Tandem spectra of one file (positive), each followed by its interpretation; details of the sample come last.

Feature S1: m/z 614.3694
91.0549; I=32 C7H7+
118.0653; I=2 C8H8N+
119.0495; I=16 C8H7O+
137.0599; I=38 C8H9O2+
146.0966; I=2 C10H12N+
324.2693; I=2 C23H34N+
340.2636; I=4 C23H34NO+
368.2587; I=16 C24H34NO2+
386.2691; I=24 C24H36NO3+
404.2798; I=7 C24H38NO4+
460.3062; I=10 C27H42NO5+
478.3168; I=8 C27H44NO6+
540.3339; I=4 C32H46NO6+
614.3692; I=100 precursor
ID: Tentative composition C35H52NO8+. Energy setting: 27.5.

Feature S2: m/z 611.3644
67.0551; I=34 C5H7+
69.0707; I=32 C5H9+
81.0706; I=100 C6H9+
85.0291; I=43 C4H5O2+
85.0655; I=36 C5H9O+
93.0705; I=31 C7H9+
95.0862; I=84 C7H11+
107.0861; I=29 C8H11+
109.1017; I=54 C8H13+
123.1172; I=41 C9H15+
127.0391; I=30 C6H7O3+
266.1172; I=30
291.2686; I=42 C20H35O+
309.2789; I=35 C20H37O2+
ID: Tentative composition C29H55O13+. Energy setting: 27.5.

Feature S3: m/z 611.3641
69.0344; I=28 C4H5O+
81.0706; I=100 C6H9+
85.0291; I=55 C4H5O2+
87.0083; I=23 C3H3O3+
93.0704; I=24 C7H9+
95.0861; I=39 C7H11+
97.0289; I=24 C5H5O2+
105.0188; I=29 C3H5O4+
109.0288; I=35 C6H5O2+
127.0393; I=55 C6H7O3+
137.1327; I=31 C10H17+
231.0503; I=27 C9H11O7+
385.1857; I=23
403.1969; I=26
ID: Tentative composition C29H55O13+. Energy setting: 27.5.

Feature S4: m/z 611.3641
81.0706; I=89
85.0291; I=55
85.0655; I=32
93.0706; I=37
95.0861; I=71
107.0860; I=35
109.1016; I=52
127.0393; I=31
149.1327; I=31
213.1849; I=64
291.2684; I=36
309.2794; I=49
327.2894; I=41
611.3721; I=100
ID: Candidate ion formulas, none certain: C29H55O13+, score 0.77. The first would be C29H54O13 as [M+H]+. Under C29H55O13+: fragments: 327.2894 C20H39O3+, 309.2794 C20H37O2+, 291.2684 C20H35O+, 213.1849 C13H25O2+, 149.1327 C11H17+, 127.0393 C6H7O3+, 109.1016 C8H13+, 107.0860 C8H11+, 95.0861 C7H11+, 93.0706 C7H9+, 85.0655 C5H9O+, 85.0291 C4H5O2+, 81.0706 C6H9+. Energy setting: 27.5.

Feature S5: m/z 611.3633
69.0707; I=18 C5H9+
81.0706; I=45 C6H9+
95.0861; I=40 C7H11+
109.1016; I=33 C8H13+
123.1171; I=25 C9H15+
135.1171; I=16 C10H15+
137.0598; I=100 C8H9O2+
149.1327; I=19 C11H17+
163.0754; I=21 C10H11O2+
163.1480; I=16 C12H19+
266.1182; I=16
291.2682; I=37 C20H35O+
309.2786; I=19 C20H37O2+
327.1592; I=20 C20H23O4+
ID: Tentative composition C29H55O13+. Energy setting: 27.5.

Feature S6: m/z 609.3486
69.0707; I=38 C5H9+
81.0706; I=100 C6H9+
85.0291; I=49 C4H5O2+
93.0705; I=38 C7H9+
95.0861; I=88 C7H11+
105.0703; I=31 C8H9+
107.0860; I=36 C8H11+
109.1016; I=48 C8H13+
121.1014; I=42 C9H13+
127.0393; I=28 C6H7O3+
177.1638; I=30 C13H21+
213.1853; I=44 C13H25O2+
289.2530; I=42 C20H33O+
307.2632; I=51 C20H35O2+
ID: Tentative composition C29H53O13+. Energy setting: 27.5.

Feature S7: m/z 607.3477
55.0551; I=21 C4H7+
67.0551; I=56 C5H7+
69.0343; I=20 C4H5O+
69.0706; I=20 C5H9+
79.0549; I=40 C6H7+
81.0342; I=62 C5H5O+
81.0706; I=73 C6H9+
91.0549; I=33 C7H7+
93.0704; I=48 C7H9+
95.0861; I=22 C7H11+
105.0702; I=18 C8H9+
107.0859; I=23 C8H11+
149.1324; I=17 C11H17+
607.3489; I=100 precursor
ID: Tentative composition C33H51O10+. Energy setting: 27.5.

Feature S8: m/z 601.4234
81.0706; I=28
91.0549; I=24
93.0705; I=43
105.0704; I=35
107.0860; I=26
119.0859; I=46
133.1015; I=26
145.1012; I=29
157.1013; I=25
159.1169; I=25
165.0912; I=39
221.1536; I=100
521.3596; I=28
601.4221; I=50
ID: Candidate ion formulas, none certain: C33H62O7P+, score 0.59; C40H57O4+, score 0.28; C35H57N2O6+, score 0.09. The first would be C33H61O7P as [M+H]+. Under C33H62O7P+: fragments: 521.3596 C27H54O7P+, 221.1536 C14H21O2+, 165.0912 C10H13O2+, 159.1169 C12H15+, 157.1013 C12H13+, 145.1012 C11H13+, 133.1015 C10H13+, 119.0859 C9H11+, 107.0860 C8H11+, 105.0704 C8H9+, 93.0705 C7H9+, 91.0549 C7H7+, 81.0706 C6H9+. Energy setting: 27.5.

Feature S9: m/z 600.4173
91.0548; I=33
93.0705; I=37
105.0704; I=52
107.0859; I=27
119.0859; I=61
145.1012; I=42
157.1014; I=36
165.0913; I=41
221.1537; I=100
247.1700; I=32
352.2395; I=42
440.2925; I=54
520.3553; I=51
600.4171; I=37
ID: Low-mass fragments fit 157.1014 C12H13+, 145.1012 C11H13+, 119.0859 C9H11+, 107.0859 C8H11+, 105.0704 C8H9+, 93.0705 C7H9+, 91.0548 C7H7+. Possible markers: 91.0548 (benzyl or tropylium). Candidate ion formulas, none certain: C36H59NO4P+, score 0.22. Energy setting: 27.5.

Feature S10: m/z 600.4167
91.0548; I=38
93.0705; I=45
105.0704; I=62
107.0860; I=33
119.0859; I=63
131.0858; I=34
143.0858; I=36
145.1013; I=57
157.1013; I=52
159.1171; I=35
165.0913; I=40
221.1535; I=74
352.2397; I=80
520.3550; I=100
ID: Low-mass fragments fit 159.1171 C12H15+, 157.1013 C12H13+, 145.1013 C11H13+, 143.0858 C11H11+, 131.0858 C10H11+, 119.0859 C9H11+, 107.0860 C8H11+, 105.0704 C8H9+, 93.0705 C7H9+, 91.0548 C7H7+. Possible markers: 91.0548 (benzyl or tropylium). Candidate ion formulas, none certain: C36H59NO4P+, score 0.12. Energy setting: 27.5.

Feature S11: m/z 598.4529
57.0708; I=92 C4H9+
59.0500; I=49 C3H7O+
71.0863; I=89 C5H11+
73.0292; I=51 C3H5O2+
85.1019; I=100 C6H13+
87.0448; I=9 C4H7O2+
89.0605; I=12 C4H9O2+
99.1174; I=9 C7H15+
117.0914; I=11 C6H13O2+
141.1637; I=11 C10H21+
199.2057; I=24 C13H27O+
243.2327; I=8 C15H31O2+
257.2474; I=23 C16H33O2+
598.4543; I=12 precursor
ID: Ion C30H64NO10+, likely [M+NH4]+ of C30H60O10; structure open. Energy setting: 27.5.

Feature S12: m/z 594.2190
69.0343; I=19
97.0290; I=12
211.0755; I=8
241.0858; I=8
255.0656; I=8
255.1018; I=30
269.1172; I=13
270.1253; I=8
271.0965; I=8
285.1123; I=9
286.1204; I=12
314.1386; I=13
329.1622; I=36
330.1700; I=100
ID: Candidate ion formulas, none certain: C28H36NO13+, score 0.66. Under C28H36NO13+: assigned ions: 330.1700 C19H24NO4+, 314.1386 C18H20NO4+, 285.1123 C17H17O4+, 271.0965 C16H15O4+, 269.1172 C17H17O3+, 255.1018 C16H15O3+, 255.0656 C15H11O4+, 241.0858 C15H13O3+, 211.0755 C14H11O2+, 97.0290 C5H5O2+, 69.0343 C4H5O+. Energy setting: 27.5.

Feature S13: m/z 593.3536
67.0551; I=32 C5H7+
69.0707; I=28 C5H9+
81.0706; I=100 C6H9+
85.0291; I=41 C4H5O2+
85.0655; I=38 C5H9O+
95.0862; I=81 C7H11+
107.0860; I=32 C8H11+
109.1016; I=55 C8H13+
123.1172; I=39 C9H15+
127.0393; I=31 C6H7O3+
149.1327; I=27 C11H17+
255.0654; I=29 C15H11O4+
291.2681; I=30 C20H35O+
309.2787; I=31 C20H37O2+
ID: Ion C29H53O12+, likely [M+H]+ of C29H52O12; structure open. Energy setting: 27.5.

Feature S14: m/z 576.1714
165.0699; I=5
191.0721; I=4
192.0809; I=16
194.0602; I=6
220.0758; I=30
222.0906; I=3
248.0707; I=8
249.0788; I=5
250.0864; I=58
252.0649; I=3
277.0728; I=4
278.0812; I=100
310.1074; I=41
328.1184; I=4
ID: Candidate ion formulas, none certain: C27H30NO13+, score 0.90. Under C27H30NO13+: assigned ions: 328.1184 C18H18NO5+, 310.1074 C18H16NO4+, 278.0812 C17H12NO3+, 250.0864 C16H12NO2+, 248.0707 C16H10NO2+, 220.0758 C15H10NO+, 194.0602 C13H8NO+, 192.0809 C14H10N+, 165.0699 C13H9+. Energy setting: 27.5.

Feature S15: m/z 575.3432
69.0707; I=35 C5H9+
81.0706; I=100 C6H9+
85.0291; I=52 C4H5O2+
85.0655; I=40 C5H9O+
93.0705; I=36 C7H9+
95.0861; I=85 C7H11+
99.0810; I=33 C6H11O+
107.0860; I=35 C8H11+
109.1016; I=49 C8H13+
121.1015; I=34 C9H13+
127.0392; I=29 C6H7O3+
213.1850; I=65 C13H25O2+
309.2791; I=38 C20H37O2+
327.2893; I=38 C20H39O3+
ID: Ion C29H51O11+, likely [M+H]+ of C29H50O11; structure open. Likely class: Prenol lipids. Energy setting: 27.5.

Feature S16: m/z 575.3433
55.0551; I=38 C4H7+
69.0343; I=47 C4H5O+
69.0707; I=98 C5H9+
81.0342; I=42 C5H5O+
81.0706; I=90 C6H9+
83.0863; I=39 C6H11+
85.0291; I=88 C4H5O2+
95.0861; I=57 C7H11+
109.1016; I=34 C8H13+
127.0393; I=54 C6H7O3+
209.1902; I=49 C14H25O+
297.2789; I=79 C19H37O2+
309.2789; I=99 C20H37O2+
327.2895; I=100 C20H39O3+
ID: Ion C29H51O11+, likely [M+H]+ of C29H50O11; structure open. Likely class: Prenol lipids. Energy setting: 27.5.

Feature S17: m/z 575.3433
67.0551; I=41 C5H7+
69.0708; I=41 C5H9+
81.0707; I=100 C6H9+
85.0291; I=62 C4H5O2+
93.0705; I=57 C7H9+
95.0861; I=99 C7H11+
107.0861; I=40 C8H11+
109.1017; I=64 C8H13+
121.1017; I=34 C9H13+
127.0394; I=36 C6H7O3+
149.1328; I=38 C11H17+
273.2581; I=45 C20H33+
291.2688; I=63 C20H35O+
309.2789; I=73 C20H37O2+
ID: Ion C29H51O11+, likely [M+H]+ of C29H50O11; structure open. Likely class: Prenol lipids. Energy setting: 27.5.

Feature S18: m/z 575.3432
67.0551; I=34 C5H7+
69.0708; I=45 C5H9+
81.0706; I=100 C6H9+
85.0291; I=53 C4H5O2+
93.0705; I=43 C7H9+
95.0862; I=81 C7H11+
107.0861; I=40 C8H11+
109.1016; I=50 C8H13+
121.1015; I=35 C9H13+
127.0392; I=35 C6H7O3+
149.1326; I=31 C11H17+
273.2578; I=43 C20H33+
291.2680; I=50 C20H35O+
309.2788; I=49 C20H37O2+
ID: Ion C29H51O11+, likely [M+H]+ of C29H50O11; structure open. Likely class: Prenol lipids. Energy setting: 27.5.

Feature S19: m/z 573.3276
69.0344; I=50 C4H5O+
69.0708; I=54 C5H9+
81.0343; I=47 C5H5O+
81.0706; I=95 C6H9+
85.0291; I=100 C4H5O2+
93.0706; I=48 C7H9+
95.0862; I=78 C7H11+
109.0289; I=47 C6H5O2+
109.1016; I=46 C8H13+
121.1014; I=50 C9H13+
127.0392; I=69 C6H7O3+
289.2530; I=74 C20H33O+
307.2635; I=63 C20H35O2+
325.2739; I=53 C20H37O3+
ID: Ion C29H49O11+, likely [M+H]+ of C29H48O11; structure open. Energy setting: 27.5.

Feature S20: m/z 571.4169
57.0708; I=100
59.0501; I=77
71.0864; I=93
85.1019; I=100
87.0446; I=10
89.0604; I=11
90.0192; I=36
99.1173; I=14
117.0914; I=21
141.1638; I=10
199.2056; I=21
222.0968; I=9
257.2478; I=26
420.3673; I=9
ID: Low-mass fragments fit 141.1638 C10H21+, 117.0914 C6H13O2+, 99.1173 C7H15+, 89.0604 C4H9O2+, 87.0446 C4H7O2+, 85.1019 C6H13+. Energy setting: 27.5.

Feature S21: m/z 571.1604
163.0393; I=16 C9H7O3+
195.0291; I=26 C9H7O5+
213.0391; I=19 C9H9O6+
230.0576; I=18 C13H10O4+•
285.0394; I=71 C15H9O6+
285.0755; I=52 C16H13O5+
303.0500; I=43 C15H11O7+
327.0501; I=31 C17H11O7+
342.0371; I=38 C17H10O8+•
357.0606; I=40 C18H13O8+
389.1021; I=31 C23H17O6+
407.1128; I=100 C23H19O7+
461.1234; I=79 C26H21O8+
467.0973; I=16 C24H19O10+
ID: Tentative composition C32H27O10+. Energy setting: 27.5.
Possible structures for C32H26O10 [M+H]+ (probability): Aurasperone A, COc1cc(OC)c2c(O)c3c(=O)cc(C)oc3c(-c3c(OC)cc4cc5oc(C)cc(=O)c5c(O)c4c3OC)c2c1 (10%) | other (90%)

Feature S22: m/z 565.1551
69.0343; I=5 C4H5O+
81.0342; I=4 C5H5O+
85.0291; I=8 C4H5O2+
87.0083; I=3
107.0496; I=9 C7H7O+
109.0287; I=3
125.0599; I=3
127.0391; I=6 C6H7O3+
137.0597; I=60 C8H9O2+
149.0599; I=3
165.0547; I=78 C9H9O3+
167.0339; I=4
193.0497; I=13 C10H9O4+
317.1018; I=100 C17H17O6+
ID: [M+H]+ of C26H28O14; a weak lead is COc1ccc(C2COc3cc(OC4OC(COC(=O)CC(=O)O)C(O)C(O)C4O)cc(O)c3C2=O)c(OC)c1 or something close to it. Energy setting: 27.5.

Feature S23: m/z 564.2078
69.0343; I=2
81.0342; I=2
85.0291; I=2
115.0547; I=2
143.0493; I=3
151.0755; I=5 C9H11O2+
161.0600; I=5 C10H9O2+
164.0707; I=100 C9H10NO2+
299.1287; I=2
316.1547; I=2
368.1336; I=3
412.1232; I=3
520.2181; I=10 C26H34NO10+
564.2077; I=31 precursor
ID: Tentative composition C27H34NO12+. Energy setting: 27.5.

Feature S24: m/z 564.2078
69.0343; I=16 C4H5O+
81.0342; I=14 C5H5O+
85.0292; I=17 C4H5O2+
109.0289; I=12 C6H5O2+
123.0443; I=30 C7H7O2+
127.0392; I=13 C6H7O3+
137.0599; I=14 C8H9O2+
143.0493; I=15 C10H7O+
175.0756; I=16 C11H11O2+
192.1020; I=56 C11H14NO2+
285.1123; I=14 C17H17O4+
316.1545; I=72 C18H22NO4+
520.2182; I=29 C26H34NO10+
564.2079; I=100 precursor
ID: Tentative composition C27H34NO12+. Energy setting: 27.5.

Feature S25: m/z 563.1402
121.0288; I=13 C7H5O2+
209.0082; I=12 C9H5O6+
309.0394; I=100 C17H9O6+
335.0551; I=24 C19H11O6+
339.0502; I=46 C18H11O7+
349.0712; I=14 C20H13O6+
363.0502; I=34
375.0501; I=12
393.0608; I=23
405.0609; I=22
413.0868; I=11 C21H17O9+
423.0710; I=13
441.0821; I=8 C22H17O10+
467.0976; I=11 C24H19O10+
ID: Tentative composition C26H27O14+. Energy setting: 27.5.

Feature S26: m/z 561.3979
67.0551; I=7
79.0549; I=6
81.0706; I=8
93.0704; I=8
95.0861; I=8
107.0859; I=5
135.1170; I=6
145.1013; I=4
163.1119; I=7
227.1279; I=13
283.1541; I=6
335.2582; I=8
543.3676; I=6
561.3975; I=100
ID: Low-mass fragments fit 163.1119 C11H15O+, 145.1013 C11H13+, 135.1170 C10H15+, 107.0859 C8H11+, 95.0861 C7H11+, 93.0704 C7H9+, 81.0706 C6H9+, 79.0549 C6H7+. Candidate ion formulas, none certain: C34H57O4S+, score 0.19; C30H57O9+, score 0.13. Energy setting: 27.5.

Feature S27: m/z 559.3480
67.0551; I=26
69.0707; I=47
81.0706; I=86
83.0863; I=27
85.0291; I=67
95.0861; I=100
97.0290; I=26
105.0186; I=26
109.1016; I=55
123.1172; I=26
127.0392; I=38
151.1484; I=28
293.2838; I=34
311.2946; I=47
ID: Candidate ion formulas, none certain: C29H51O10+, score 0.68. The first would be C29H50O10 as [M+H]+. Under C29H51O10+: main product ions: 311.2946 C20H39O2+, 293.2838 C20H37O+, 151.1484 C11H19+, 127.0392 C6H7O3+, 123.1172 C9H15+, 109.1016 C8H13+, 105.0186 C3H5O4+, 97.0290 C5H5O2+, 95.0861 C7H11+, 85.0291 C4H5O2+, 83.0863 C6H11+, 81.0706 C6H9+, 69.0707 C5H9+, 67.0551 C5H7+. Energy setting: 27.5.

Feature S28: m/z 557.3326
55.0551; I=18 C4H7+
69.0343; I=17 C4H5O+
69.0707; I=15 C5H9+
81.0342; I=16 C5H5O+
81.0706; I=21 C6H9+
83.0498; I=18 C5H7O+
85.0291; I=29 C4H5O2+
87.0084; I=12 C3H3O3+
95.0861; I=22 C7H11+
109.0287; I=13 C6H5O2+
109.1015; I=12 C8H13+
127.0392; I=20 C6H7O3+
291.2685; I=15 C20H35O+
309.2787; I=100 C20H37O2+
ID: Ion C29H49O10+, likely [M+H]+ of C29H48O10; structure open. Energy setting: 27.5.

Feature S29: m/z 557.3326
67.0551; I=45 C5H7+
69.0343; I=61 C4H5O+
81.0342; I=68 C5H5O+
81.0706; I=94 C6H9+
85.0291; I=71 C4H5O2+
93.0705; I=63 C7H9+
95.0861; I=100 C7H11+
107.0860; I=42 C8H11+
109.0288; I=89 C6H5O2+
109.1016; I=62 C8H13+
127.0392; I=98 C6H7O3+
273.2577; I=44 C20H33+
291.2685; I=64 C20H35O+
309.2789; I=71 C20H37O2+
ID: Ion C29H49O10+, likely [M+H]+ of C29H48O10; structure open. Energy setting: 27.5.

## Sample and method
Study organism: Erythrina variegata
MS platform: Q Exactive
Study: Reference metabolome of Erythrina variegata, several tissues, redundant spectra removed
